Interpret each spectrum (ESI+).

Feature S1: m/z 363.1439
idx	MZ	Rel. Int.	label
1	363.1429	1000	C19H23O7+ (precursor)
2	345.1706	814
3	299.1645	644
4	327.1598	524
5	299.1282	504	C18H19O4+ (CH2O2 + H2O lost)
6	345.1330	479	C19H21O6+ (H2O lost)
7	317.1754	467
8	317.1383	457	C18H21O5+ (CH2O2 lost)
9	271.1334	371	C17H19O3+ (C2H4O4 lost)
10	257.1544	307	C17H21O2+ (C2H2O5 lost)
11	229.1226	303	C15H17O2+ (C4H6O5 lost)
12	285.1485	299	C18H21O3+ (CH2O4 lost)
13	281.1542	297
14	257.1168	287	C16H17O3+ (C3H6O4 lost)
15	225.1280	279	C16H17O+ (C3H6O6 lost)
16	157.1009	265	C12H13+
17	271.1695	261
18	243.1378	250	C16H19O2+ (C3H4O5 lost)
Annotation: Likely formula C19H22O7 ([M+H]+, ion C19H23O7+). tR 362 s.

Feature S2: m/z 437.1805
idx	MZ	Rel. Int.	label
1	437.1820	1000	C22H29O9+ (precursor)
2	373.1623	487
3	419.1642	409
4	355.1902	380
5	355.1573	366
6	107.0859	363	C8H11+
7	173.0962	348	C12H13O+
8	327.1588	332	C20H23O4+ (C2H6O5 lost)
9	401.1519	328
10	123.0806	326	C8H11O+
11	187.1116	318	C13H15O+
12	253.1225	300	C17H17O2+ (C5H12O7 lost)
13	133.1011	295	C10H13+
14	281.1538	293	C19H21O2+ (C3H8O7 lost)
15	119.0859	293	C9H11+
16	401.2053	290
17	109.0648	287	C7H9O+
18	341.1381	284	C20H21O5+ (C2H8O4 lost)
Annotation: Likely formula C22H28O9 ([M+H]+, ion C22H29O9+). tR 384 s.
Possible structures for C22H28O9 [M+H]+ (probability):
  holocanthone, CC(=O)OC1C(=O)OC2CC3C(C)=CC(=O)C(O)C3(C)C3C4(O)OCC23C1C(C)C4O, p=0.10
  none of these, p=0.90

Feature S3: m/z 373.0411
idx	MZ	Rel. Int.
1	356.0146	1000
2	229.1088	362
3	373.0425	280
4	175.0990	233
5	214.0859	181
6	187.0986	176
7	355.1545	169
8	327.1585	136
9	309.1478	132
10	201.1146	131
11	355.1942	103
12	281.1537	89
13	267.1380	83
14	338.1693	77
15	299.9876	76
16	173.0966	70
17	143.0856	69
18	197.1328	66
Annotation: Precursor loses NH3 to 356.0146. Low-mass fragments fit 143.0856 C11H11+. No formula scored well. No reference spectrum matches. tR 383 s.

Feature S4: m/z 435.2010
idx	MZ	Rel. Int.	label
1	417.1951	1000
2	371.1872	995
3	399.1797	756	C23H27O6+ (2 H2O lost)
4	171.1169	632	C13H15+
5	325.1802	559	C21H25O3+ (C2H6O5 lost)
6	353.1747	558	C22H25O4+ (CH6O4 lost)
7	119.0856	537	C9H11+
8	311.1646	529	C20H23O3+ (C3H8O5 lost)
9	107.0853	512	C8H11+
10	173.0960	465	C12H13O+
11	135.0808	435	C9H11O+
12	213.1282	431	C15H17O+
13	145.1013	427	C11H13+
14	203.1068	419	C13H15O2+
15	83.0494	407	C5H7O+
16	95.0857	404	C7H11+
17	343.1913	403	C21H27O4+ (C2H4O4 lost)
18	133.1014	402	C10H13+
Annotation: Tentative composition C23H31O8+. tR 396 s.

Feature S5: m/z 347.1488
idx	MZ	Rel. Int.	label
1	347.1476	1000	C19H23O6+ (precursor)
2	329.1750	539
3	301.1800	334
4	283.1695	331
5	329.1384	321	C19H21O5+ (H2O lost)
6	301.1440	301	C18H21O4+ (CH2O2 lost)
7	311.1642	263
8	255.1381	240	C17H19O2+ (C2H4O4 lost)
9	283.1333	233	C18H19O3+ (CH2O2 + H2O lost)
10	199.1116	208	C14H15O+ (C5H8O5 lost)
11	241.1227	191	C16H17O2+ (C3H6O4 lost)
12	171.1169	190	C13H15+ (C6H8O6 lost)
13	213.1276	174	C15H17O+ (C4H6O5 lost)
14	241.1584	171	C17H21O+ (C2H2O5 lost)
15	287.1646	162
16	159.1169	154	C12H15+ (C7H8O6 lost)
17	227.1433	151	C16H19O+ (C3H4O5 lost)
18	255.1746	150
Annotation: Likely formula C19H22O6 ([M+H]+, ion C19H23O6+). tR 403 s.
Possible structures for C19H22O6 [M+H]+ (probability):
  Gibberellic acid, C=C1CC23CC1(O)CCC2C12C=CC(O)C(C)(C(=O)O1)C2C3C(=O)O, p=0.17
  Ponalactone A, CC(C)C1OC(=O)C=C2C1=CC1OC(=O)C3(C)C(O)C4OC4C2(C)C13, p=0.06
  none of these, p=0.77

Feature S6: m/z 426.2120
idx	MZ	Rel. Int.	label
1	391.1775	1000
2	345.1700	627	C20H25O5+ (CH7NO3 lost)
3	373.1649	604	C21H25O6+ (2 H2O + NH3 lost)
4	409.1885	550
5	363.1812	373	C20H27O6+ (CH5NO2 lost)
6	327.1592	372	C20H23O4+ (CH9NO4 lost)
7	331.1548	287	C19H23O5+ (C2H9NO3 lost)
8	313.1443	270	C19H21O4+ (C2H11NO4 lost)
9	317.1748	256	C19H25O4+ (C2H7NO4 lost)
10	299.1642	235	C19H23O3+ (C2H9NO5 lost)
11	285.1487	232	C18H21O3+ (C3H11NO5 lost)
12	349.1647	229	C19H25O6+ (C2H7NO2 lost)
13	391.1365	205
14	355.1543	193	C21H23O5+ (H9NO3 lost)
15	363.1426	190
16	317.1387	186	C18H21O5+ (C3H11NO3 lost)
17	359.1513	182
18	215.1084	173
Annotation: Likely formula C21H28O8 ([M+NH4]+, ion C21H32NO8+). tR 388 s.

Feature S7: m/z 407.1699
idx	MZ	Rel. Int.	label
1	407.1692	1000	C21H27O8+ (precursor)
2	389.1573	715
3	343.1543	620	C20H23O5+ (CH2O2 + H2O lost)
4	361.1651	412	C20H25O6+ (CH2O2 lost)
5	371.1482	405	C21H23O6+ (2 H2O lost)
6	325.1433	399	C20H21O4+ (CH6O4 lost)
7	315.1588	391	C19H23O4+ (C2H4O4 lost)
8	297.1491	363	C19H21O3+ (C2H6O5 lost)
9	283.1334	346	C18H19O3+ (C3H8O5 lost)
10	255.1378	297	C17H19O2+ (C4H8O6 lost)
11	301.1437	290	C18H21O4+ (C3H6O4 lost)
12	329.1390	262	C19H21O5+ (C2H6O3 lost)
13	241.1229	259	C16H17O2+ (C5H10O6 lost)
14	389.1995	256
15	371.1886	238
16	325.1800	236
17	343.1914	221
18	269.1518	219
Annotation: Likely formula C21H26O8 ([M+H]+, ion C21H27O8+). tR 352 s.

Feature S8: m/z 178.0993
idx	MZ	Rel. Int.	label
1	178.0995	1000	C8H17ClNO+ (precursor)
2	97.1013	652	C7H13+ (CH4ClNO lost)
3	83.0857	480	C6H11+ (C2H6ClNO lost)
4	125.0962	342
5	119.0492	193
6	142.1228	110	C8H16NO+ (HCl lost)
7	107.0857	103
8	100.1120	101	C6H14N+ (C2H3ClO lost)
9	86.0601	96	C4H8NO+ (C4H9Cl lost)
10	100.0757	73	C5H10NO+ (C3H7Cl lost)
11	91.0543	60
12	79.0545	53	C6H7+ (C2H10ClNO lost)
13	81.0702	49	C6H9+ (C2H8ClNO lost)
14	83.0493	25
15	124.1122	25
16	133.1011	23
17	88.0758	19
18	132.0890	18
Annotation: [M+H]+ of C8H16ClNO; best candidate, uncertain: 8-chlorooctanamide, NC(=O)CCCCCCCCl. tR 400 s.
Possible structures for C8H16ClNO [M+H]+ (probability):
  8-chlorooctanamide, NC(=O)CCCCCCCCl, p=0.64
  none of these, p=0.36

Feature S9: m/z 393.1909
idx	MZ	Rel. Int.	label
1	329.1384	1000	C19H21O5+ (C2H8O2 lost)
2	375.1437	924
3	357.1710	820	C21H25O5+ (2 H2O lost)
4	357.1324	733
5	329.1751	712	C20H25O4+ (CH2O2 + H2O lost)
6	301.1439	703	C18H21O4+ (C3H8O3 lost)
7	393.1932	701	C21H29O7+ (precursor)
8	347.1494	686	C19H23O6+ (C2H6O lost)
9	375.1819	673
10	283.1331	662	C18H19O3+ (C3H10O4 lost)
11	311.1645	610	C20H23O3+ (CH6O4 lost)
12	315.1596	542	C19H23O4+ (C2H6O3 lost)
13	315.1227	530	C18H19O5+ (C3H10O2 lost)
14	227.1074	516	C15H15O2+ (C6H14O5 lost)
15	283.1693	490	C19H23O2+ (C2H6O5 lost)
16	255.1384	475	C17H19O2+ (C4H10O5 lost)
17	287.1285	459	C17H19O4+ (C4H10O3 lost)
18	241.1227	458	C16H17O2+ (C5H12O5 lost)
Annotation: Likely formula C21H28O7 ([M+H]+, ion C21H29O7+). tR 357 s.

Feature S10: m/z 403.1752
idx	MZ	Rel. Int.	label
1	403.1736	1000	C22H27O7+ (precursor)
2	385.1604	260
3	357.1691	228	C21H25O5+ (CH2O2 lost)
4	367.1918	200
5	385.2084	197
6	339.1969	182
7	357.2089	175
8	119.0855	161	C9H11+
9	339.1594	157	C21H23O4+ (CH2O2 + H2O lost)
10	311.1647	149	C20H23O3+ (C2H4O4 lost)
11	157.1014	142	C12H13+
12	133.1014	127	C10H13+
13	237.1284	125	C17H17O+ (C5H10O6 lost)
14	171.1167	125	C13H15+
15	173.1331	124	C13H17+
16	95.0856	119	C7H11+
17	173.0965	118	C12H13O+
18	109.0650	118	C7H9O+
Annotation: Tentative composition C22H27O7+. This scan alone may not settle the call. tR 435 s.

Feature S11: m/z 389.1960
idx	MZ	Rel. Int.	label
1	389.1985	1000	C22H29O6+ (precursor)
2	371.1875	708
3	353.1752	420	C22H25O4+ (2 H2O lost)
4	343.1873	399
5	325.1803	395	C21H25O3+ (CH2O2 + H2O lost)
6	343.1601	377
7	371.1415	370
8	297.1852	278	C20H25O2+ (C2H4O4 lost)
9	197.1321	266	C15H17+ (C7H12O6 lost)
10	255.1378	266	C17H19O2+ (C5H10O4 lost)
11	241.1226	251	C16H17O2+ (C6H12O4 lost)
12	329.1756	249	C20H25O4+ (C2H4O2 lost)
13	269.1540	247	C18H21O2+ (C4H8O4 lost)
14	199.1120	236	C14H15O+ (C8H14O5 lost)
15	237.1271	236	C17H17O+ (C5H12O5 lost)
16	283.1696	232	C19H23O2+ (C3H6O4 lost)
17	187.1120	232	C13H15O+
18	183.1172	228	C14H15+
Annotation: Likely formula C22H28O6 ([M+H]+, ion C22H29O6+). tR 415 s.

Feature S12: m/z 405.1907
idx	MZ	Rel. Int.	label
1	405.1930	1000	C22H29O7+ (precursor)
2	387.1834	916
3	341.1753	767	C21H25O4+ (CH2O2 + H2O lost)
4	369.1702	716	C22H25O5+ (2 H2O lost)
5	323.1648	496	C21H23O3+ (CH6O4 lost)
6	387.1425	423
7	359.1901	422
8	313.1494	402
9	313.1802	400	C20H25O3+ (C2H4O4 lost)
10	295.1696	369	C20H23O2+ (C2H6O5 lost)
11	281.1535	365	C19H21O2+ (C3H8O5 lost)
12	341.1388	360	C20H21O5+ (C2H8O2 lost)
13	359.1445	353
14	327.1600	349	C20H23O4+ (C2H6O3 lost)
15	225.1287	330
16	267.1380	328	C18H19O2+ (C4H10O5 lost)
17	295.1332	317	C19H19O3+ (C3H10O4 lost)
18	253.1602	301
Annotation: Likely formula C22H28O7 ([M+H]+, ion C22H29O7+). tR 375 s.

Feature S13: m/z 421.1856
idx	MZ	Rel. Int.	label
1	421.1870	1000	C22H29O8+ (precursor)
2	403.1714	543
3	357.1700	472	C21H25O5+ (CH2O2 + H2O lost)
4	375.1785	306
5	385.1617	302
6	339.1595	285	C21H23O4+ (CH6O4 lost)
7	311.1641	247	C20H23O3+ (C2H6O5 lost)
8	283.1694	245	C19H23O2+ (C3H6O6 lost)
9	297.1489	238	C19H21O3+ (C3H8O5 lost)
10	107.0858	227	C8H11+
11	183.1168	223	C14H15+
12	357.2077	213
13	385.2100	213
14	171.1164	209	C13H15+
15	403.2160	208
16	123.0806	208	C8H11O+
17	135.0804	207	C9H11O+
18	329.1751	204	C20H25O4+ (C2H4O4 lost)
Annotation: Likely formula C22H28O8 ([M+H]+, ion C22H29O8+). tR 409 s.
Possible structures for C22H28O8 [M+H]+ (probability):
  CC1CC12C(=O)C1=C(C(=O)C2O)C2(C)CCCC(C)(CC(=O)O)C2C(O)C1OC=O, p=0.10
  none of these, p=0.90

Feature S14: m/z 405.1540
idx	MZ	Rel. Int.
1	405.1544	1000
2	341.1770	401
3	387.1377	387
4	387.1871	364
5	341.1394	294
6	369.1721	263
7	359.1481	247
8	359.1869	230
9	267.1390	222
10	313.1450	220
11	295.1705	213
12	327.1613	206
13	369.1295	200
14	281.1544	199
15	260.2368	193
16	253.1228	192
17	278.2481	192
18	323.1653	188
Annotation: Composition C21H25O8+; not identified further. This scan alone may not settle the call. tR 349 s.

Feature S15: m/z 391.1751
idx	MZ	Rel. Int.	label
1	149.0235	1000	C8H5O3+
2	391.1754	194	C21H27O7+ (precursor)
3	300.9925	172
4	373.1623	109
5	167.0341	100	C8H7O4+
6	327.1592	98	C20H23O4+ (CH2O2 + H2O lost)
7	345.1698	68	C20H25O5+ (CH2O2 lost)
8	373.2076	54
9	299.1643	54	C19H23O3+ (C2H4O4 lost)
10	355.1549	52	C21H23O5+ (2 H2O lost)
11	372.9774	52
12	281.1536	51	C19H21O2+ (C2H6O5 lost)
13	285.1485	50	C18H21O3+ (C3H6O4 lost)
14	355.1886	48
15	331.1544	47	C19H23O5+ (C2H4O2 lost)
16	313.1440	43	C19H21O4+ (C2H6O3 lost)
17	327.1963	42
18	309.1855	42
Annotation: Likely formula C21H26O7 ([M+H]+, ion C21H27O7+). tR 407 s.

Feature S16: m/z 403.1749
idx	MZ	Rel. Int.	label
1	403.1751	1000	C22H27O7+ (precursor)
2	385.1651	295	C22H25O6+ (H2O lost)
3	339.1592	287	C21H23O4+ (CH2O2 + H2O lost)
4	357.1703	230	C21H25O5+ (CH2O2 lost)
5	367.1528	185
6	297.1493	173	C19H21O3+ (C3H6O4 lost)
7	311.1646	173	C20H23O3+ (C2H4O4 lost)
8	279.1386	141	C19H19O2+ (C3H8O5 lost)
9	385.2094	140
10	321.1486	136	C21H21O3+ (CH6O4 lost)
11	119.0855	133	C9H11+
12	157.1010	132	C12H13+
13	183.1164	129	C14H15+
14	133.1013	127	C10H13+
15	293.1541	127	C20H21O2+ (C2H6O5 lost)
16	255.1387	120	C17H19O2+ (C5H8O5 lost)
17	161.0963	114	C11H13O+
18	109.0649	112	C7H9O+
Annotation: Composition C22H27O7+; not identified further. This scan alone may not settle the call. tR 376 s.

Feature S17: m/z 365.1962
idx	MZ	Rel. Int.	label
1	301.1437	1000	C18H21O4+ (C2H8O2 lost)
2	347.1489	948
3	329.1382	890
4	319.1543	831	C18H23O5+ (C2H6O lost)
5	301.1799	768	C19H25O3+ (CH2O2 + H2O lost)
6	347.1860	742	C20H27O5+ (H2O lost)
7	365.1970	717	C20H29O6+ (precursor)
8	329.1754	590	C20H25O4+ (2 H2O lost)
9	171.1168	564	C13H15+ (C7H14O6 lost)
10	273.1486	560	C17H21O3+ (C3H8O3 lost)
11	255.1382	548	C17H19O2+ (C3H10O4 lost)
12	283.1693	545	C19H23O2+ (CH6O4 lost)
13	157.1013	453	C12H13+
14	283.1331	453	C18H19O3+ (C2H10O3 lost)
15	199.1121	427	C14H15O+ (C6H14O5 lost)
16	287.1285	417	C17H19O4+ (C3H10O2 lost)
17	241.1226	416
18	145.1011	415	C11H13+
Annotation: Likely formula C20H28O6 ([M+H]+, ion C20H29O6+). tR 386 s.

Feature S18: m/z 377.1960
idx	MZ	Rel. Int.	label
1	359.1490	1000
2	377.1977	556	C21H29O6+ (precursor)
3	313.1437	532	C19H21O4+ (C2H8O2 lost)
4	331.1539	499	C19H23O5+ (C2H6O lost)
5	359.1870	479
6	313.1803	471	C20H25O3+ (CH2O2 + H2O lost)
7	257.1174	344	C16H17O3+ (C5H12O3 lost)
8	243.1017	341	C15H15O3+ (C6H14O3 lost)
9	171.1170	330	C13H15+
10	341.1753	321	C21H25O4+ (2 H2O lost)
11	341.1382	313
12	331.1905	310	C20H27O4+ (CH2O2 lost)
13	285.1491	305	C18H21O3+ (C3H8O3 lost)
14	225.1277	297	C16H17O+ (C5H12O5 lost)
15	159.1170	293	C12H15+
16	239.1433	284	C17H19O+ (C4H10O5 lost)
17	271.1333	280	C17H19O3+ (C4H10O3 lost)
18	303.1230	268	C17H19O5+ (C4H10O lost)
Annotation: Likely formula C21H28O6 ([M+H]+, ion C21H29O6+). tR 413 s.

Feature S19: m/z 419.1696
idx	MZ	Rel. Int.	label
1	419.1698	1000	C22H27O8+ (precursor)
2	164.0706	805
3	401.1566	363
4	355.1545	316	C21H23O5+ (CH2O2 + H2O lost)
5	373.1657	247	C21H25O6+ (CH2O2 lost)
6	337.1441	207	C21H21O4+ (CH6O4 lost)
7	327.1604	205	C20H23O4+ (C2H4O4 lost)
8	181.0988	196
9	309.1493	183	C20H21O3+ (C2H6O5 lost)
10	281.1545	182	C19H21O2+ (C3H6O6 lost)
11	355.1922	180
12	383.1452	178
13	119.0855	161	C9H11+
14	109.0648	155	C7H9O+
15	383.1916	141
16	107.0854	138	C8H11+
17	295.1338	138	C19H19O3+ (C3H8O5 lost)
18	359.1490	136	C20H23O6+ (C2H4O2 lost)
Annotation: Tentative composition C22H27O8+. tR 356 s.

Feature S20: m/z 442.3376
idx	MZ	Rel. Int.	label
1	117.0911	1000	C6H13O2+
2	175.1330	380	C9H19O3+
3	425.3103	125	C21H45O8+ (NH3 lost)
4	233.1751	119	C12H25O4+
5	115.0754	73	C6H11O2+
6	407.1623	58
7	389.2022	41
8	99.0805	39
9	101.0961	39
10	251.1838	38
11	347.1482	35
12	361.2020	33
13	379.1749	31
14	407.2098	31
15	389.1587	30
16	425.1784	29
17	329.1390	26
18	361.1639	25
Annotation: Likely PPG (7), CC(O)COC(C)COC(C)COC(C)COC(C)COC(C)COC(C)CO (C21H44O8, [M+NH4]+). Likely class: Organooxygen compounds. tR 422 s.
Possible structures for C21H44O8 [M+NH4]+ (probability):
  PPG (7), CC(O)COC(C)COC(C)COC(C)COC(C)COC(C)COC(C)CO, p=0.73
  CC(O)COCC(C)OCC(C)OCC(C)OCC(C)OCC(C)OCC(C)O, p=0.04
  none of these, p=0.23

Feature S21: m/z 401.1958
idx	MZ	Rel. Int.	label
1	385.1589	1000
2	339.1971	771
3	385.2094	721
4	339.1590	677	C21H23O4+ (C2H6O2 lost)
5	357.2040	595
6	357.1742	527
7	157.1014	488	C12H13+
8	367.1541	483	C22H23O5+ (CH6O lost)
9	105.0700	483	C8H9+
10	119.0854	466	C9H11+
11	283.1695	463	C19H23O2+ (C4H6O4 lost)
12	107.0856	461	C8H11+
13	109.0650	459	C7H9O+
14	121.1012	449	C9H13+
15	161.0962	442	C11H13O+
16	311.1640	437	C20H23O3+ (C3H6O3 lost)
17	297.1855	421	C20H25O2+ (C3H4O4 lost)
18	173.0959	420	C12H13O+
Annotation: Tentative composition C23H29O6+. tR 428 s.

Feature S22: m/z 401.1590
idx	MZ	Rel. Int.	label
1	385.1624	1000
2	339.1631	547
3	357.1686	527
4	385.2111	520
5	339.1956	490
6	367.1939	444
7	367.1515	438
8	357.2064	423
9	311.1649	412	C20H23O3+ (C2H2O4 lost)
10	121.1012	407	C9H13+
11	123.0804	369	C8H11O+
12	225.1279	362	C16H17O+ (C6H8O6 lost)
13	297.1483	360	C19H21O3+ (C3H4O4 lost)
14	321.1854	348
15	173.0963	345	C12H13O+
16	147.0803	342	C10H11O+
17	321.1475	338
18	157.1013	338	C12H13+
Annotation: Tentative composition C22H25O7+. May be an in-source fragment. tR 409 s.

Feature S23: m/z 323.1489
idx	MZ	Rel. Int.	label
1	305.1399	1000
2	259.1332	934	C16H19O3+ (CH2O2 + H2O lost)
3	323.1494	871	C17H23O6+ (precursor)
4	277.1438	631	C16H21O4+ (CH2O2 lost)
5	217.1226	573	C14H17O2+ (C3H6O4 lost)
6	287.1282	558	C17H19O4+ (2 H2O lost)
7	231.1382	519	C15H19O2+ (C2H4O4 lost)
8	171.1169	416	C13H15+ (C4H8O6 lost)
9	159.1169	400	C12H15+ (C5H8O6 lost)
10	245.1174	371	C15H17O3+ (C2H6O3 lost)
11	199.1118	358	C14H15O+ (C3H8O5 lost)
12	305.1757	356
13	145.1012	350	C11H13+ (C6H10O6 lost)
14	213.1278	349	C15H17O+ (C2H6O5 lost)
15	119.0855	341	C9H11+
16	241.1226	340	C16H17O2+ (CH6O4 lost)
17	157.1013	318	C12H13+ (C5H10O6 lost)
18	173.0963	318	C12H13O+ (C5H10O5 lost)
Annotation: Likely formula C17H22O6 ([M+H]+, ion C17H23O6+). tR 347 s.

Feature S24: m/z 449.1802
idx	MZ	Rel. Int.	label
1	449.1831	1000	C23H29O9+ (precursor)
2	431.1630	424
3	385.1615	391
4	413.1512	302
5	325.1432	296	C20H21O4+ (C3H8O5 lost)
6	339.1589	293	C21H23O4+ (C2H6O5 lost)
7	403.1717	280
8	123.0802	279	C8H11O+
9	215.1069	266	C14H15O2+
10	431.2126	264
11	109.0649	262	C7H9O+
12	297.1486	257	C19H21O3+ (C4H8O6 lost)
13	367.1514	256
14	107.0857	254	C8H11+
15	283.1332	252	C18H19O3+ (C5H10O6 lost)
16	199.1114	243	C14H15O+
17	119.0856	242	C9H11+
18	173.0961	242	C12H13O+
Annotation: Composition C23H29O9+; not identified further. This scan alone may not settle the call. tR 360 s.

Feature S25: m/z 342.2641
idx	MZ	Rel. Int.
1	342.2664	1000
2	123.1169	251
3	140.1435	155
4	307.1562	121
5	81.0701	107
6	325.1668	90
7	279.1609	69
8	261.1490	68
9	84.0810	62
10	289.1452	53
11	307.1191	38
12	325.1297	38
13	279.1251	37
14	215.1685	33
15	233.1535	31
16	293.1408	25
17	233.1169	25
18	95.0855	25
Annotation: Low-mass fragments fit 140.1435 C9H18N+, 123.1169 C9H15+, 95.0855 C7H11+, 84.0810 C5H10N+, 81.0701 C6H9+. Possible markers: 84.0810 (lysine or pipecolate immonium). No formula scored well. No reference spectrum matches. tR 382 s.

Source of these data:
Source given for the study: environmental samples
Mass spectrometer: Q Exactive
Preparation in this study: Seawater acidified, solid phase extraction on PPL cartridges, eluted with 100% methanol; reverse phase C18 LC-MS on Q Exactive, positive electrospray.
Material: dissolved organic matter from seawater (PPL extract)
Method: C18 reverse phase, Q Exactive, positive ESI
Extract: solid phase extraction (PPL), methanol
Dataset: Lab ETNP 2017 and 2018
Tags: DOM, marine metabolomes
